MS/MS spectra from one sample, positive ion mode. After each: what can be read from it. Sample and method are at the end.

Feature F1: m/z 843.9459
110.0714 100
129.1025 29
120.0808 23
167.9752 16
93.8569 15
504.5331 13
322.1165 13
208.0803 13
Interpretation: By mass alone: 129.1025 C6H13N2O+, 120.0808 C8H10N+, 110.0714 C5H8N3+. Often a marker: 120.0808 (phenylalanine immonium), 110.0714 (histidine immonium); isomers are possible. The spectrum may be mixed. RT = 17.5 min Energy setting: 50.

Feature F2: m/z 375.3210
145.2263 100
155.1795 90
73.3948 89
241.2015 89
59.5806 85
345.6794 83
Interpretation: Tentative composition C20H43N2O4+. Much of the strong signal is not assigned to this ion. RT = 18.9 min Energy setting: 50.

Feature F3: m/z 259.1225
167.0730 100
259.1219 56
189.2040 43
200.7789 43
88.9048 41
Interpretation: Tentative composition C18H15N2+. RT = 19.2 min Energy setting: 50.

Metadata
Organism or sample type: Homo sapiens (uninfected)
Instrument: Thermo Orbitrap Exploris 240
Health: uninfected
Material: red blood cells
Treatment: vehicle (DMSO)
Time: 12 h
Sample: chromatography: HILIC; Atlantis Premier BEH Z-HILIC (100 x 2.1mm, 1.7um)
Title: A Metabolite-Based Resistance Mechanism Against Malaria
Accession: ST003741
